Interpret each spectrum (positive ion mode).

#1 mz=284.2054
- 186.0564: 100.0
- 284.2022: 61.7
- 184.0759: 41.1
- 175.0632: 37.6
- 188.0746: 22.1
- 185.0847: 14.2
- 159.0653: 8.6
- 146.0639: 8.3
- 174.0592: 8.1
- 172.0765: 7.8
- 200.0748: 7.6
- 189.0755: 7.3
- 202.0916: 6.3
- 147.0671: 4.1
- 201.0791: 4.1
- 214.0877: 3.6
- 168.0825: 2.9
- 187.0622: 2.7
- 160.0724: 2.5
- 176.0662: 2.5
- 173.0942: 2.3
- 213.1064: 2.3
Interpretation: Reads as calcium adduct ion (CaC13H30N3O+). Estimated probability 0.91. Eluted at 287 s.

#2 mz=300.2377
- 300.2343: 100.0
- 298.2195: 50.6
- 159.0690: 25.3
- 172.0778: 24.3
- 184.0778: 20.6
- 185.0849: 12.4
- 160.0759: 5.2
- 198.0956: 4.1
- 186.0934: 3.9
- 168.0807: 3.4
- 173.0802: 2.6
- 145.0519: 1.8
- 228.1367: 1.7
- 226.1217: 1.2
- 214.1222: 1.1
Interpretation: Composition C20H30NO+; not identified further. Eluted at 301 s.

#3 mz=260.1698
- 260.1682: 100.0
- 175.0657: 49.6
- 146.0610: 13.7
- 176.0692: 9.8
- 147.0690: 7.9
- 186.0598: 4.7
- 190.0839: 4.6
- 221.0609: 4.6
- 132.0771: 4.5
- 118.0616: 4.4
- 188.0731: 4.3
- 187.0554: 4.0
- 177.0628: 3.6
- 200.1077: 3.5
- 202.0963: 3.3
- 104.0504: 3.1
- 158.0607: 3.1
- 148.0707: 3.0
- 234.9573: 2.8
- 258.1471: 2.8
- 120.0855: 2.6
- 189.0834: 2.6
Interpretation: Reads as calcium adduct ion (CaC15H26N+). A better scan would help confirm this. Estimated probability 0.70. Eluted at 301 s.

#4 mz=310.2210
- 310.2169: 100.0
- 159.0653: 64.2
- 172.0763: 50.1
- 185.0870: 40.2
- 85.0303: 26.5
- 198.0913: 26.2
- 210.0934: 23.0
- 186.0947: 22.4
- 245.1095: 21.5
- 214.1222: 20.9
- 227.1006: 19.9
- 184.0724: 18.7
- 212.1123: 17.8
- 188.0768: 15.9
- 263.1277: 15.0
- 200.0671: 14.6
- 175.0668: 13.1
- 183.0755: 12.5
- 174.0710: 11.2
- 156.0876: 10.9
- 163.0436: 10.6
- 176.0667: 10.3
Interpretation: Tentative composition C21H28NO+. A better scan would help confirm this. Much of the strong signal is not assigned to this ion. Eluted at 301 s.

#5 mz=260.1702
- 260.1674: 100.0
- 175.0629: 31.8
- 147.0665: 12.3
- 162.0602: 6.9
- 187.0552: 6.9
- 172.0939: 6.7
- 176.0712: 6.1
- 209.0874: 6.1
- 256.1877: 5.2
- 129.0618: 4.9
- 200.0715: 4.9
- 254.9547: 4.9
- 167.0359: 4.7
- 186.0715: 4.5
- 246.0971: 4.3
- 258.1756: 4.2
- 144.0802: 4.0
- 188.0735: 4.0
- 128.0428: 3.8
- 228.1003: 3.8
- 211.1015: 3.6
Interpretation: Reads as calcium adduct ion (CaC15H26N+). A better scan would help confirm this. Estimated probability 0.70. Eluted at 334 s.

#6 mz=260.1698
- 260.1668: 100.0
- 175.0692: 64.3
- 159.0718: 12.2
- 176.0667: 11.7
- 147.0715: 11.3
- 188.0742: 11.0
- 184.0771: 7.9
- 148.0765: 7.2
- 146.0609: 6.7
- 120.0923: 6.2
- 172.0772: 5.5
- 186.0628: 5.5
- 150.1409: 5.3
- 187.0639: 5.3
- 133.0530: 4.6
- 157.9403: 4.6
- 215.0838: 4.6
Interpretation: Reads as calcium adduct ion (CaC15H26N+). A better scan would help confirm this. Estimated probability 0.66. Eluted at 365 s.

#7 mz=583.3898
- 583.3856: 100.0 precursor
- 437.3271: 50.4
- 368.3543: 31.8
- 385.2327: 25.4
- 438.3229: 19.5
- 286.1727: 18.6
- 258.1711: 17.8
- 239.1638: 14.8
- 311.2973: 14.8 C20H39O2+
- 201.0014: 14.4
- 250.1840: 14.0
- 267.1894: 13.6
- 127.1215: 13.1
- 324.2289: 12.7
- 207.1842: 12.3
- 225.0496: 12.3
- 411.1994: 12.3 C19H32NaO8+
- 429.0712: 11.9
- 526.5285: 11.4
- 462.3300: 11.0
- 413.2701: 10.6 C19H41O9+
- 288.2386: 9.7
Interpretation: Tentative composition C30H56NaO9+. A better scan would help confirm this. Estimated probability 0.74. Eluted at 384 s.
Structure candidates for C30H56O9 [M+Na]+, most likely first: 31% CCCCCCCCCC(CC(=O)O)OC(=O)CC(CCCCCCCCC)OC1OC(C)C(O)C(O)C1O | 69% not listed

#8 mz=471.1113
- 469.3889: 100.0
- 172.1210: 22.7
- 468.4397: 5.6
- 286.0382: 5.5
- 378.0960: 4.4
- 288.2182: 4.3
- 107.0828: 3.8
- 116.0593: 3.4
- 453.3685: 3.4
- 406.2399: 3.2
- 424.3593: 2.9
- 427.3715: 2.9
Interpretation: Tentative composition C26H16N4NaO4+. Another ion of the same compound would help confirm this. Much of the strong signal is not assigned to this ion. Eluted at 436 s.

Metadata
Species: Pseudomonas aeruginosa
Mass spectrometer: microTOF LC
Study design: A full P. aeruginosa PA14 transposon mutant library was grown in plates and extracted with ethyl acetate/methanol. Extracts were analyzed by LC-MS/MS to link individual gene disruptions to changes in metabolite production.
Strain: PA14
Genotype: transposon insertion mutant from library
Extract: ethyl acetate/methanol
Dataset: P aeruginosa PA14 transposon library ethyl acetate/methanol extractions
